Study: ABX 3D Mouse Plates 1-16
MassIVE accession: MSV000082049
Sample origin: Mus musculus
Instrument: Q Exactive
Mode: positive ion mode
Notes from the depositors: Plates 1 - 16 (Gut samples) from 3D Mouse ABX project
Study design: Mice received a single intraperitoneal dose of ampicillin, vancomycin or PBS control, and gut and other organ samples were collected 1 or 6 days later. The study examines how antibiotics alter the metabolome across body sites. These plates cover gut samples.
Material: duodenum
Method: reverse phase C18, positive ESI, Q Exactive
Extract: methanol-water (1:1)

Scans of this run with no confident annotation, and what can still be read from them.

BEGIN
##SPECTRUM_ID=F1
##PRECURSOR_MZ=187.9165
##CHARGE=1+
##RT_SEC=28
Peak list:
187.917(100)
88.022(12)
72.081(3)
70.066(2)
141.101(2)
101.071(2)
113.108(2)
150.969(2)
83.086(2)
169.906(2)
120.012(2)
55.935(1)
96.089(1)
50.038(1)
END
Mass differences fit H2O to 169.906.

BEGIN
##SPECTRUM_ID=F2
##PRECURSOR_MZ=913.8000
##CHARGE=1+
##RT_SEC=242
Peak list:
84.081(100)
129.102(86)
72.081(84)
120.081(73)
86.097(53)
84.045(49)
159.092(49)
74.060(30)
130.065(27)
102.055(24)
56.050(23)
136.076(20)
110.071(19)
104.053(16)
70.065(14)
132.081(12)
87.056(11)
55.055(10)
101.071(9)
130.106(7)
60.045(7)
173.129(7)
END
Fragments with one fitting formula: 173.129 C8H17N2O2+, 159.092 C10H11N2+, 136.076 C8H10NO+, 132.081 C9H10N+, 130.065 C9H8N+, 129.102 C6H13N2O+, 120.081 C8H10N+, 110.071 C5H8N3+, 102.055 C4H8NO2+, 101.071 C4H9N2O+, 87.056 C3H7N2O+, 86.097 C5H12N+, 84.081 C5H10N+, 84.045 C4H6NO+, 74.060 C3H8NO+, 72.081 C4H10N+, 70.065 C4H8N+, 60.045 C2H6NO+, 56.050 C3H6N+, 55.055 C4H7+. Commonly read as 159.092 (tryptophan immonium), 136.076 (tyrosine immonium), 130.065 (indole methylene), though other structures fit.

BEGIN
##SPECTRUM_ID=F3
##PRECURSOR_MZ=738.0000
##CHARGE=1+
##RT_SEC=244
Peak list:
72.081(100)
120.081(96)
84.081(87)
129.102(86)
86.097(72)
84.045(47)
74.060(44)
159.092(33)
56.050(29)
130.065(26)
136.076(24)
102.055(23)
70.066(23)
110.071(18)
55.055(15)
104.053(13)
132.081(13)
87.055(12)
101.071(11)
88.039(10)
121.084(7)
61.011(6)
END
Fragments with one fitting formula: 159.092 C10H11N2+, 136.076 C8H10NO+, 132.081 C9H10N+, 130.065 C9H8N+, 129.102 C6H13N2O+, 120.081 C8H10N+, 110.071 C5H8N3+, 102.055 C4H8NO2+, 101.071 C4H9N2O+, 88.039 C3H6NO2+, 87.055 C3H7N2O+, 86.097 C5H12N+, 84.081 C5H10N+, 84.045 C4H6NO+, 74.060 C3H8NO+, 72.081 C4H10N+, 70.066 C4H8N+, 56.050 C3H6N+, 55.055 C4H7+. Commonly read as 159.092 (tryptophan immonium), 136.076 (tyrosine immonium), 130.065 (indole methylene), though other structures fit.

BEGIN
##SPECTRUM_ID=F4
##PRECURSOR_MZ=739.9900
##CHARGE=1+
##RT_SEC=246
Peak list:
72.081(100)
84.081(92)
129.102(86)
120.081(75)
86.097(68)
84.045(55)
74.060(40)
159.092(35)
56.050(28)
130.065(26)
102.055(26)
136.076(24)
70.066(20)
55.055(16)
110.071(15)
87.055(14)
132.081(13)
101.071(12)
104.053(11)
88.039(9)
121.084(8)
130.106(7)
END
Fragments with one fitting formula: 159.092 C10H11N2+, 136.076 C8H10NO+, 132.081 C9H10N+, 130.065 C9H8N+, 129.102 C6H13N2O+, 120.081 C8H10N+, 110.071 C5H8N3+, 102.055 C4H8NO2+, 101.071 C4H9N2O+, 88.039 C3H6NO2+, 87.055 C3H7N2O+, 86.097 C5H12N+, 84.081 C5H10N+, 84.045 C4H6NO+, 74.060 C3H8NO+, 72.081 C4H10N+, 70.066 C4H8N+, 56.050 C3H6N+, 55.055 C4H7+. Commonly read as 159.092 (tryptophan immonium), 136.076 (tyrosine immonium), 130.065 (indole methylene), though other structures fit.

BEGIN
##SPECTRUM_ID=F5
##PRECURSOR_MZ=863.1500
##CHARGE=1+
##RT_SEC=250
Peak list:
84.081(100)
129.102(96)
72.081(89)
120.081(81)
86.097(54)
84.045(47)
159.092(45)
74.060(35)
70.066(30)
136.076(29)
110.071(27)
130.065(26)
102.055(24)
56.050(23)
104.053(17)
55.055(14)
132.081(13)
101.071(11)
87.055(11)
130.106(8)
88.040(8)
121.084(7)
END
Fragments with one fitting formula: 159.092 C10H11N2+, 136.076 C8H10NO+, 132.081 C9H10N+, 130.065 C9H8N+, 129.102 C6H13N2O+, 120.081 C8H10N+, 110.071 C5H8N3+, 102.055 C4H8NO2+, 101.071 C4H9N2O+, 88.040 C3H6NO2+, 87.055 C3H7N2O+, 86.097 C5H12N+, 84.081 C5H10N+, 84.045 C4H6NO+, 74.060 C3H8NO+, 72.081 C4H10N+, 70.066 C4H8N+, 56.050 C3H6N+, 55.055 C4H7+. Commonly read as 159.092 (tryptophan immonium), 136.076 (tyrosine immonium), 130.065 (indole methylene), though other structures fit.

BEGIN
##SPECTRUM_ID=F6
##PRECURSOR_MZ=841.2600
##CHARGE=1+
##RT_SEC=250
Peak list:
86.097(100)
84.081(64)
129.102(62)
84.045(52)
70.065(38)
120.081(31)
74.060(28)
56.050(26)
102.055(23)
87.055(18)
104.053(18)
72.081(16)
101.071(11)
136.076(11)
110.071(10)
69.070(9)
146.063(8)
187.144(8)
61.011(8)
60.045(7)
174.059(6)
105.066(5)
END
Fragments with one fitting formula: 136.076 C8H10NO+, 129.102 C6H13N2O+, 120.081 C8H10N+, 110.071 C5H8N3+, 105.066 C3H9N2O2+, 102.055 C4H8NO2+, 101.071 C4H9N2O+, 87.055 C3H7N2O+, 86.097 C5H12N+, 84.081 C5H10N+, 84.045 C4H6NO+, 74.060 C3H8NO+, 72.081 C4H10N+, 70.065 C4H8N+, 69.070 C5H9+, 60.045 C2H6NO+, 56.050 C3H6N+. Commonly read as 120.081 (phenylalanine immonium), 86.097 (leucine or isoleucine immonium), 84.081 (lysine or pipecolate immonium), though other structures fit.

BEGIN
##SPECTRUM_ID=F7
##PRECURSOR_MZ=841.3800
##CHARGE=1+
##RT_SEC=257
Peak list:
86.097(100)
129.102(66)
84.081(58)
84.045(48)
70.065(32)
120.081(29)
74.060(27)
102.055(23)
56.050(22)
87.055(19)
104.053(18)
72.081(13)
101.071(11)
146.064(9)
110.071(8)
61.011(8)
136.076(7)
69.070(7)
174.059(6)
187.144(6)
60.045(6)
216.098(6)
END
Fragments with one fitting formula: 136.076 C8H10NO+, 129.102 C6H13N2O+, 120.081 C8H10N+, 110.071 C5H8N3+, 102.055 C4H8NO2+, 101.071 C4H9N2O+, 87.055 C3H7N2O+, 86.097 C5H12N+, 84.081 C5H10N+, 84.045 C4H6NO+, 74.060 C3H8NO+, 72.081 C4H10N+, 70.065 C4H8N+, 69.070 C5H9+, 60.045 C2H6NO+, 56.050 C3H6N+. Commonly read as 120.081 (phenylalanine immonium), 86.097 (leucine or isoleucine immonium), 84.081 (lysine or pipecolate immonium), though other structures fit.

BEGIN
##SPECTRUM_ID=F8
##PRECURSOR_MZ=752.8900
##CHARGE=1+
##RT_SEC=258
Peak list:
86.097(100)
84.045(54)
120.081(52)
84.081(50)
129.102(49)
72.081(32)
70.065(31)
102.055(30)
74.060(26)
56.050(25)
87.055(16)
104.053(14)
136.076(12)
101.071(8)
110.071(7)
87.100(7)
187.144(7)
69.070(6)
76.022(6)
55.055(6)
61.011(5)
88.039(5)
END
Fragments with one fitting formula: 136.076 C8H10NO+, 129.102 C6H13N2O+, 120.081 C8H10N+, 110.071 C5H8N3+, 102.055 C4H8NO2+, 101.071 C4H9N2O+, 88.039 C3H6NO2+, 87.055 C3H7N2O+, 86.097 C5H12N+, 84.081 C5H10N+, 84.045 C4H6NO+, 74.060 C3H8NO+, 72.081 C4H10N+, 70.065 C4H8N+, 69.070 C5H9+, 56.050 C3H6N+, 55.055 C4H7+. Commonly read as 120.081 (phenylalanine immonium), 86.097 (leucine or isoleucine immonium), 84.081 (lysine or pipecolate immonium), though other structures fit.

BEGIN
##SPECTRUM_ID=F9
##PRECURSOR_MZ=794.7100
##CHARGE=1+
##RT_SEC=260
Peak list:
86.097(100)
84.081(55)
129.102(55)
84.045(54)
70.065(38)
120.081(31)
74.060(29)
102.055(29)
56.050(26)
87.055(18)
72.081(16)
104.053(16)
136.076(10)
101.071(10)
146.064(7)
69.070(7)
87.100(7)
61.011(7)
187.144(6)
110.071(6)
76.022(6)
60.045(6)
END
Fragments with one fitting formula: 136.076 C8H10NO+, 129.102 C6H13N2O+, 120.081 C8H10N+, 110.071 C5H8N3+, 102.055 C4H8NO2+, 101.071 C4H9N2O+, 87.055 C3H7N2O+, 86.097 C5H12N+, 84.081 C5H10N+, 84.045 C4H6NO+, 74.060 C3H8NO+, 72.081 C4H10N+, 70.065 C4H8N+, 69.070 C5H9+, 60.045 C2H6NO+, 56.050 C3H6N+. Commonly read as 120.081 (phenylalanine immonium), 86.097 (leucine or isoleucine immonium), 84.081 (lysine or pipecolate immonium), though other structures fit.

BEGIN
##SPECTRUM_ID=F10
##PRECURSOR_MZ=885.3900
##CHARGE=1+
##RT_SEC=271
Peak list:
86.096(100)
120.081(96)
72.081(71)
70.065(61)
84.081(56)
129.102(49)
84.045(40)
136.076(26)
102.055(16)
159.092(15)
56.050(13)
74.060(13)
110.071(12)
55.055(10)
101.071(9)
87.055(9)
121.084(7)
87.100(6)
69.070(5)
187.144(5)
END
Fragments with one fitting formula: 159.092 C10H11N2+, 136.076 C8H10NO+, 129.102 C6H13N2O+, 120.081 C8H10N+, 110.071 C5H8N3+, 102.055 C4H8NO2+, 101.071 C4H9N2O+, 87.055 C3H7N2O+, 86.096 C5H12N+, 84.081 C5H10N+, 84.045 C4H6NO+, 74.060 C3H8NO+, 72.081 C4H10N+, 70.065 C4H8N+, 69.070 C5H9+, 56.050 C3H6N+, 55.055 C4H7+. Commonly read as 159.092 (tryptophan immonium), 136.076 (tyrosine immonium), 120.081 (phenylalanine immonium), though other structures fit.

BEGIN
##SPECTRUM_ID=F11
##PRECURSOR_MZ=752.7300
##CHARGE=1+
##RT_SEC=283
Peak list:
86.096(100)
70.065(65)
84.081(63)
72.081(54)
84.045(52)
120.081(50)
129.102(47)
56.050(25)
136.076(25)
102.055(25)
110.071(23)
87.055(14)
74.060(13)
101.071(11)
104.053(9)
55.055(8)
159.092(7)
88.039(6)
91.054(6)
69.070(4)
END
Fragments with one fitting formula: 159.092 C10H11N2+, 136.076 C8H10NO+, 129.102 C6H13N2O+, 120.081 C8H10N+, 110.071 C5H8N3+, 102.055 C4H8NO2+, 101.071 C4H9N2O+, 91.054 C7H7+, 88.039 C3H6NO2+, 87.055 C3H7N2O+, 86.096 C5H12N+, 84.081 C5H10N+, 84.045 C4H6NO+, 74.060 C3H8NO+, 72.081 C4H10N+, 70.065 C4H8N+, 56.050 C3H6N+, 55.055 C4H7+. Commonly read as 136.076 (tyrosine immonium), 120.081 (phenylalanine immonium), 110.071 (histidine immonium), though other structures fit. Formula candidates: C51H94NO2+ (score 0.36, explains 76%).

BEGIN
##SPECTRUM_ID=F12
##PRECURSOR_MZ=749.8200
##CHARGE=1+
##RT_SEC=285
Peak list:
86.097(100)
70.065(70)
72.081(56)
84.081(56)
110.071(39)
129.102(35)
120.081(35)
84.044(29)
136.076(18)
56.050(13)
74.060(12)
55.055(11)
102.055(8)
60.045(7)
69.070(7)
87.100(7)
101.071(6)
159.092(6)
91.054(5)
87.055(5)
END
Fragments with one fitting formula: 159.092 C10H11N2+, 136.076 C8H10NO+, 129.102 C6H13N2O+, 120.081 C8H10N+, 110.071 C5H8N3+, 102.055 C4H8NO2+, 101.071 C4H9N2O+, 91.054 C7H7+, 87.055 C3H7N2O+, 86.097 C5H12N+, 84.081 C5H10N+, 84.044 C4H6NO+, 74.060 C3H8NO+, 72.081 C4H10N+, 70.065 C4H8N+, 69.070 C5H9+, 60.045 C2H6NO+, 56.050 C3H6N+, 55.055 C4H7+. Commonly read as 136.076 (tyrosine immonium), 120.081 (phenylalanine immonium), 110.071 (histidine immonium), though other structures fit.

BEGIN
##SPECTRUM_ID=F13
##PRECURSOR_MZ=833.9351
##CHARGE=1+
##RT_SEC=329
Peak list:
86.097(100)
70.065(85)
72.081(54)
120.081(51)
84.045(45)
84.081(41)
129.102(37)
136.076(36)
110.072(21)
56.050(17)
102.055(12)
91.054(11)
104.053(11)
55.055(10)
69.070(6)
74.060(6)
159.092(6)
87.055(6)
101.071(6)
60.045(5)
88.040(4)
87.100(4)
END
Fragments with one fitting formula: 159.092 C10H11N2+, 136.076 C8H10NO+, 129.102 C6H13N2O+, 120.081 C8H10N+, 110.072 C5H8N3+, 102.055 C4H8NO2+, 101.071 C4H9N2O+, 91.054 C7H7+, 87.055 C3H7N2O+, 86.097 C5H12N+, 84.081 C5H10N+, 84.045 C4H6NO+, 74.060 C3H8NO+, 72.081 C4H10N+, 70.065 C4H8N+, 69.070 C5H9+, 60.045 C2H6NO+, 56.050 C3H6N+, 55.055 C4H7+. Commonly read as 136.076 (tyrosine immonium), 120.081 (phenylalanine immonium), 110.072 (histidine immonium), though other structures fit.

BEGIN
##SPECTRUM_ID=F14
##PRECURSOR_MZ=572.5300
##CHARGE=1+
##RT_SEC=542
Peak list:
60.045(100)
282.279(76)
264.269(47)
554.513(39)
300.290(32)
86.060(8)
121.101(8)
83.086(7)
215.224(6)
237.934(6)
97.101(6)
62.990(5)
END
Fragments with one fitting formula: 121.101 C9H13+, 97.101 C7H13+, 86.060 C4H8NO+, 60.045 C2H6NO+.
